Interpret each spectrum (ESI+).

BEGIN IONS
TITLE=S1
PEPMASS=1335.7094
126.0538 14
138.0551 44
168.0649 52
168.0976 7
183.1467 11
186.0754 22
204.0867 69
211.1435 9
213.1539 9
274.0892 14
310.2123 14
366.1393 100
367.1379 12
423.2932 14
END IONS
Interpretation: Fragments with one fitting formula: 138.0551 C7H8NO2+. Retention time: 269 s.

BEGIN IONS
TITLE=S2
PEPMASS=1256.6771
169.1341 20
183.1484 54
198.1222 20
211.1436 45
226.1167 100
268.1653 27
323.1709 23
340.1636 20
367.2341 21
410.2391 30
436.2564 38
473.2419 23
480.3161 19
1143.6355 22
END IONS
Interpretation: Fragments with one fitting formula: 169.1341 C9H17N2O+. Retention time: 298 s.

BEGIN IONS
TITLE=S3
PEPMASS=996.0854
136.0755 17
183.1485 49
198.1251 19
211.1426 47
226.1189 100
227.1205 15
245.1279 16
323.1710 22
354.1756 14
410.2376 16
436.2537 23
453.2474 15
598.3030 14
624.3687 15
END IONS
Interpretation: No annotation. Retention time: 300 s.

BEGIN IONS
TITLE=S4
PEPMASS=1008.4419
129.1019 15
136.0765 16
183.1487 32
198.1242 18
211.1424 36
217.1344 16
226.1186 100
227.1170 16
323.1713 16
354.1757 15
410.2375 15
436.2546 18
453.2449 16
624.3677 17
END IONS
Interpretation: Fragments with one fitting formula: 136.0765 C8H10NO+. Often a marker: 136.0765 (tyrosine immonium); isomers are possible. Retention time: 303 s.

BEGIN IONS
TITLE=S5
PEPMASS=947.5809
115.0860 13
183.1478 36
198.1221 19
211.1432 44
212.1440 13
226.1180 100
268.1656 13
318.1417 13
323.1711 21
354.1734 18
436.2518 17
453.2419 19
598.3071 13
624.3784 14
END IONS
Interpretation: Fragments with one fitting formula: 115.0860 C5H11N2O+. Retention time: 303 s.

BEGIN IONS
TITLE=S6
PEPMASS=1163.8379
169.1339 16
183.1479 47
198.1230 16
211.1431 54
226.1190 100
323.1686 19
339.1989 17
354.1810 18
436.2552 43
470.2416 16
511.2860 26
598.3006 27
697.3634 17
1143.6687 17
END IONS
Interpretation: Fragments with one fitting formula: 169.1339 C9H17N2O+. Retention time: 305 s.

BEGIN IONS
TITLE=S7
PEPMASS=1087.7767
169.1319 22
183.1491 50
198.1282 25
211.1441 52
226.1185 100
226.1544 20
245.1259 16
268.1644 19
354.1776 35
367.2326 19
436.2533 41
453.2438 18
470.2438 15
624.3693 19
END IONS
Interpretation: Unassigned. Retention time: 307 s.

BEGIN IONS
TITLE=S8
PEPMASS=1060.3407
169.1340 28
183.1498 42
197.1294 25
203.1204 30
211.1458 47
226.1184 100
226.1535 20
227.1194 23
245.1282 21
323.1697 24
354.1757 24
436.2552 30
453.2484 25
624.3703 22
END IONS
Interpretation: Fragments with one fitting formula: 169.1340 C9H17N2O+. Retention time: 309 s.

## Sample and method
Organism: Homo sapiens
Mass spectrometer: maXis
Study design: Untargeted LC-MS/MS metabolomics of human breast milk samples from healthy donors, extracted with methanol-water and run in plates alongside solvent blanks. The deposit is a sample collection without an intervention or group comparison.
Sample metadata: method: positive ESI, C18 RP-UPLC, maXis Impact, 5 uL injection; extract: methanol-water (4:1); material: breast milk; clinical group: healthy
